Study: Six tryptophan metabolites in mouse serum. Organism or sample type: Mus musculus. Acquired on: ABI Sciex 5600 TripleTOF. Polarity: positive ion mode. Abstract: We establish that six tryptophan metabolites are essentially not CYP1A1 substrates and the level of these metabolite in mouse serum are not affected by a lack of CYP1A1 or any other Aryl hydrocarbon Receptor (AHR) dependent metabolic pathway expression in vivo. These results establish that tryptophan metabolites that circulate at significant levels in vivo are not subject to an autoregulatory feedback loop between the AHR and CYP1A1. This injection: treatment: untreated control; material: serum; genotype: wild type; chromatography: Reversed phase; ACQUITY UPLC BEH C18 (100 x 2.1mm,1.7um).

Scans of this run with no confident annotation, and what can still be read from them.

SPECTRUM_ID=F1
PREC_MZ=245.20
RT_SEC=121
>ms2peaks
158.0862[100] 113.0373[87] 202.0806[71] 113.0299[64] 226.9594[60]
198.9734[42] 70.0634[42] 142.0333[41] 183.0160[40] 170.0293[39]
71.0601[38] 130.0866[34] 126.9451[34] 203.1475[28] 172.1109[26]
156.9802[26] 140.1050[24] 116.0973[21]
Reads as inorganic or metal-containing ion. This scan alone may not settle the call. (p = 0.78)

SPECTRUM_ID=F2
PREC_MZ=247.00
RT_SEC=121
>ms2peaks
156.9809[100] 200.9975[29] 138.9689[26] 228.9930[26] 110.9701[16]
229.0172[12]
Reads as inorganic or metal-containing ion. (p = 0.80)

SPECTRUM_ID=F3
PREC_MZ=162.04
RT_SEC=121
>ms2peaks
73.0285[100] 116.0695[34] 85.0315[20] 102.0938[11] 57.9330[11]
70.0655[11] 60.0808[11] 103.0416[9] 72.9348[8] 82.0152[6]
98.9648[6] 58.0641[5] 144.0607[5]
Unknown.
